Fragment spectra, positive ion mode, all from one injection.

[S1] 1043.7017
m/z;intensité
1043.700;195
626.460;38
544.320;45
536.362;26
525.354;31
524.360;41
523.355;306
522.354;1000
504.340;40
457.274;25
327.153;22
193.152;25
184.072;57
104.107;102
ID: The ion is C52H105N2O14P2+. Some main peaks are unassigned, so the spectrum may be mixed. Observed at 411 s.

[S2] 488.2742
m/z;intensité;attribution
245.005;32;
233.130;76;
232.133;274;C14H18NO2+
229.161;58;
204.140;41;
159.116;33;
135.118;46;C10H15+
121.100;60;C9H13+
117.072;109;
116.071;1000;C5H10NO2+
107.085;52;C8H11+
91.056;102;
87.098;91;
86.096;363;C5H12N+
ID: Likely formula C26H37N3O6 ([M+H]+, ion C26H38N3O6+). Class: Carboxylic acids and derivatives. Observed at 340 s.

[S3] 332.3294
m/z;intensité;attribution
332.327;145;C23H42N+ (precursor)
241.268;120;
240.270;422;
92.057;54;
91.054;1000;C7H7+
91.034;34;
ID: Tentatively Benzyl-dimethyl-tetradecylammonium, CCCCCCCCCCCCCC[N+](C)(C)Cc1ccccc1 or a related isomer (C23H42N, [M]+). Class: Benzene and substituted derivatives. This scan alone may not settle the call. Observed at 540 s.
Ranked candidates: Benzyl-dimethyl-tetradecylammonium, CCCCCCCCCCCCCC[N+](C)(C)Cc1ccccc1 as [M]+ (0.55); Piptamine(antibiotic), CCCCCCCCCCCCCCCN(C)Cc1ccccc1 as [M+H]+ (0.06); N-benzylhexadecan-1-amine, CCCCCCCCCCCCCCCCNCc1ccccc1 as [M+H]+ (0.04); not listed (0.35)

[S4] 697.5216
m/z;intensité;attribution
697.524;1000;C37H75N2NaO6P+ (precursor)
694.487;6;
503.370;7;
306.279;12;C20H36NO+
280.231;11;
279.230;23;
249.221;7;C17H29O+
228.157;7;C10H23NNaO3+
194.086;7;
193.165;7;
187.105;7;C6H16N2NaO3+
165.093;7;
121.100;7;C9H13+
109.104;9;
ID: A weak lead: PE-Cer 35:1;O2, C37H75N2O6P, [M+Na]+. Another ion of the same compound would help confirm this. Observed at 450 s.

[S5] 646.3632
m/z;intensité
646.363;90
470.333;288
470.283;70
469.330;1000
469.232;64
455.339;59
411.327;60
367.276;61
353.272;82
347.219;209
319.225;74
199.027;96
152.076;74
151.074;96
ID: Likely formula C34H54O10 ([M+Na]+, ion C34H54NaO10+). The selected precursor is its M+1 isotope peak. Observed at 434 s.

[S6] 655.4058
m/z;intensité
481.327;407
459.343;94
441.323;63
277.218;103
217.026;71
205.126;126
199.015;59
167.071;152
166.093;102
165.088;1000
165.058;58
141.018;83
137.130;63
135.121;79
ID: Tentative composition C35H59O11+. This scan alone may not settle the call. Some main peaks are unassigned, so the spectrum may be mixed. Observed at 367 s.

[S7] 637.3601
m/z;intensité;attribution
635.387;183;
459.353;151;
443.352;104;C29H47O3+
291.081;122;
287.198;98;
257.153;118;C17H21O2+
219.172;121;
205.120;326;
203.106;97;C13H15O2+
191.107;436;C12H15O2+
177.091;207;C11H13O2+
175.074;302;
152.079;118;
151.075;1000;C9H11O2+
ID: Tentative composition C34H53O11+. Another ion of the same compound would help confirm this. Observed at 335 s.

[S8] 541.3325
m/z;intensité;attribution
483.252;255;
347.288;373;
334.248;237;C21H34O3+•
333.240;608;C21H33O3+
305.244;183;
219.063;133;
184.073;124;C9H12O4+•
161.058;145;
147.119;122;
147.043;477;C9H7O2+
146.983;134;
124.044;192;
123.044;1000;C7H7O2+
104.107;169;
ID: Tentative composition C29H49O9+. This scan alone may not settle the call. Observed at 393 s.

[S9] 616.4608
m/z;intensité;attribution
440.287;95;
291.085;251;
273.074;94;
247.098;295;
217.085;355;C13H13O3+
205.122;144;C13H17O2+
191.106;372;C12H15O2+
189.088;98;
177.090;227;
175.074;328;
152.078;119;
151.075;1000;C9H11O2+
137.060;100;C8H9O2+
133.087;164;
ID: Tentatively CCCCCCCCCCOCCOCCOCCOCCOCCOCCOCCOCCOCCOCCO or a related isomer (C30H62O11, [M+NH4]+). Class: Organooxygen compounds. This scan alone may not settle the call. Observed at 396 s.
Ranked candidates for C30H62O11 [M+NH4]+: CCCCCCCCCCOCCOCCOCCOCCOCCOCCOCCOCCOCCOCCO (0.62); not listed (0.38)

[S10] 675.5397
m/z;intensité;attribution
311.265;44;
298.246;46;
297.240;276;
280.237;305;
279.231;1000;C18H31O2+
262.224;99;
261.219;279;
243.206;89;C13H27N2O2+
179.142;43;C12H19O+
151.150;43;
149.097;50;C10H13O+
137.130;69;
123.118;57;
95.086;52;C7H11+
ID: A weak lead: PE-Cer 35:1;O2, C37H75N2O6P, [M+H]+. This scan alone may not settle the call. Observed at 451 s.

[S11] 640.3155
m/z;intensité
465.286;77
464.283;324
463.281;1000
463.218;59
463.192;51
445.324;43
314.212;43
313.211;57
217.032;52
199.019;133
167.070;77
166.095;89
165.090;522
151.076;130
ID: Tentative composition C34H48NaO10+. The selected precursor is its M+1 isotope peak. Observed at 398 s.

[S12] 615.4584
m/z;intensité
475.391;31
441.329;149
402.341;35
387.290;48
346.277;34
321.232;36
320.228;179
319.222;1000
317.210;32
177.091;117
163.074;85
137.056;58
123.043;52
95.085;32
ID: Tentative composition C36H64NaO6+. This scan alone may not settle the call. Observed at 435 s.

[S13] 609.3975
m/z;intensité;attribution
607.439;71;
480.382;69;
416.364;79;
415.354;110;
414.345;375;
217.084;92;C13H13O3+
215.182;65;
191.106;328;C12H15O2+
175.072;220;
164.107;65;
152.078;222;
151.074;1000;C9H11O2+
137.058;87;
95.086;91;C7H11+
ID: Tentative composition C34H57O9+. Another ion of the same compound would help confirm this. Observed at 441 s.

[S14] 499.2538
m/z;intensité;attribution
306.216;237;
305.210;667;C19H29O3+
277.212;141;
228.046;125;
189.084;141;
187.150;165;
151.078;128;
149.058;167;
148.045;184;
147.120;142;
147.044;406;C9H7O2+
133.098;118;
124.048;145;
123.044;1000;C7H7O2+
ID: Likely formula C25H38O10 ([M+H]+, ion C25H39O10+). This scan alone may not settle the call. Observed at 324 s.

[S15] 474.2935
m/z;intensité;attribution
247.159;92;
246.146;204;
229.152;269;
219.151;237;
218.153;1000;C14H20NO+
180.102;95;C10H14NO2+
162.023;75;
147.120;76;
139.112;88;C9H15O+
129.072;81;
121.068;71;
116.071;626;C5H10NO2+
105.069;155;C8H9+
86.097;603;C5H12N+
ID: Tentative composition C26H40N3O5+. This scan alone may not settle the call. Observed at 319 s.

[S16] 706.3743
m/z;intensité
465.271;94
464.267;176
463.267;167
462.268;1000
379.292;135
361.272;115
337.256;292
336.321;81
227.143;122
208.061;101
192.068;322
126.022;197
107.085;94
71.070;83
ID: Fragments with one fitting formula: 107.085 C8H11+. Formula: undetermined. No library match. Observed at 317 s.

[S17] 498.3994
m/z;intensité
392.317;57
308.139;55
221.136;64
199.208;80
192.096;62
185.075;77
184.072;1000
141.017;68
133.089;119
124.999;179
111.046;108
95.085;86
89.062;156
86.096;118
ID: Fragments with one fitting formula: 95.085 C7H11+, 86.096 C5H12N+. Formula: undetermined. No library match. Observed at 422 s.

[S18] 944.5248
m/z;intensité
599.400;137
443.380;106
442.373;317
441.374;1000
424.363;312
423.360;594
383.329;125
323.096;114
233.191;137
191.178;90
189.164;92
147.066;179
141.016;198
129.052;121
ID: Formula: undetermined. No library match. Observed at 325 s.

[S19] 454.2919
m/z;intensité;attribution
365.234;61;
314.278;374;
313.272;1000;C19H37O3+
283.292;46;
282.277;300;C18H36NO+
257.248;107;C16H33O2+
216.068;142;
207.172;69;
184.068;67;
133.098;54;
130.092;46;
109.104;103;
98.979;59;
85.028;101;C4H5O2+
ID: The ion is C21H45NO7P+. Class: Glycerophospholipids. This scan alone may not settle the call. Observed at 394 s.

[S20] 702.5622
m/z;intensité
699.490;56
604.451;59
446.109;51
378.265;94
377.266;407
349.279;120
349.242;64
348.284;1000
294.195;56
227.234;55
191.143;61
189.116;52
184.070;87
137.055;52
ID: Tentative composition C43H76NO6+. This scan alone may not settle the call. Observed at 473 s.

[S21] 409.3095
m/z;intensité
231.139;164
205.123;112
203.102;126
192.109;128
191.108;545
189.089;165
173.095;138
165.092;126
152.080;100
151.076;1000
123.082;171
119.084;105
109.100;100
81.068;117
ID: Tentative composition C28H41O2+. Observed at 575 s.

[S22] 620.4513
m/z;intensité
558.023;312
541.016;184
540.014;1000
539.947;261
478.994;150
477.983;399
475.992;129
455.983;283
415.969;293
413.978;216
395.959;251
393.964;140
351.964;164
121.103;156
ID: Formula: undetermined. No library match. Observed at 531 s.

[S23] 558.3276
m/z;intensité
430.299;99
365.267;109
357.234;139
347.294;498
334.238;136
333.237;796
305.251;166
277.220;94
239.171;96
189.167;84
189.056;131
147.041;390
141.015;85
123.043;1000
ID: Formula: undetermined. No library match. Observed at 392 s.

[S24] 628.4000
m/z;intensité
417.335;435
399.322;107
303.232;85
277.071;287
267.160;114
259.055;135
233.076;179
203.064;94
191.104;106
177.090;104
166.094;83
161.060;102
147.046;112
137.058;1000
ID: Tentative composition C33H58NO10+. Another ion of the same compound would help confirm this. Observed at 379 s.

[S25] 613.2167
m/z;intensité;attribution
438.166;66;
437.172;128;
434.335;62;
420.146;67;
416.314;37;
378.099;89;
369.181;38;
354.249;36;
246.115;51;
178.058;88;
177.054;1000;C10H9O3+
146.033;42;
145.028;185;C9H5O2+
109.062;36;
ID: Tentative composition C34H33N2O9+. Observed at 311 s.

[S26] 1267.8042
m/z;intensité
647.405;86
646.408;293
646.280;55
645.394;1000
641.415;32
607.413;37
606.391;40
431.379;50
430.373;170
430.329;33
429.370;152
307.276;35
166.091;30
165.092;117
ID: Tentative composition C70H116NaO18+. Some main peaks are unassigned, so the spectrum may be mixed. Observed at 450 s.

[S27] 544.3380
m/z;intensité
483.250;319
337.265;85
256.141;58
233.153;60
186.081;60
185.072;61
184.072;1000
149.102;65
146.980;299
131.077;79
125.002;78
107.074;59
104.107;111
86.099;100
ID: The ion is C28H51NO7P+. Observed at 385 s.

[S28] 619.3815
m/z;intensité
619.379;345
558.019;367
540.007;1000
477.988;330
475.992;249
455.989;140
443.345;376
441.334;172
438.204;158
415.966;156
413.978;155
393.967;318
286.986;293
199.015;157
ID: Tentative composition C33H56NaO9+. Another ion of the same compound would help confirm this. Some main peaks are unassigned, so the spectrum may be mixed. Observed at 375 s.

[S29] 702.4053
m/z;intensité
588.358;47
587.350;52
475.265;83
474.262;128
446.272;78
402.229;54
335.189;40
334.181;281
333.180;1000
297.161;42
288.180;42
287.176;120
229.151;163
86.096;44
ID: Formula: undetermined. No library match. Observed at 354 s.

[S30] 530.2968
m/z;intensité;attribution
374.217;74;C18H32NO7+
337.229;131;
306.215;215;
305.210;1000;C19H29O3+
277.218;152;
237.182;84;
229.050;74;C13H9O4+
209.021;72;
147.044;127;C9H7O2+
133.100;81;C10H13+
130.084;83;
123.043;368;C7H7O2+
118.081;107;
111.084;79;
ID: Tentative composition C26H44NO10+. This scan alone may not settle the call. Observed at 359 s.
Ranked candidates for C26H40O10 [M+NH4]+: Adenostemmoside G, CC1(C(=O)OC2OC(CO)C(O)C(O)C2O)CCCC2(C)C1CCC13CC4CC(OC4(CO)C1O)C23 (0.10); CC1(C(=O)OC2OC(CO)C(O)C(O)C2O)CCCC2(C)C1CCC13CC4CC(OC4(C)C1O)C23O (0.03); not listed (0.87)

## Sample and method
Sample origin: Mus musculus
Mass spectrometer: maXis
Study design: Mouse fecal samples were collected longitudinally before and after antibiotic treatment, with mice gavaged with different bile acids. The design follows each mouse over time: pre-antibiotic, during treatment, and recovery.
Preparation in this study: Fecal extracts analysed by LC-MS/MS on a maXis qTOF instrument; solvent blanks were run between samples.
Run details: time: 48 hours; method: maXis qTOF, LC-MS/MS; treatment: antibiotics (ampicillin, vancomycin, neomycin, metronidazole) and bile acid gavage; material: feces
Study: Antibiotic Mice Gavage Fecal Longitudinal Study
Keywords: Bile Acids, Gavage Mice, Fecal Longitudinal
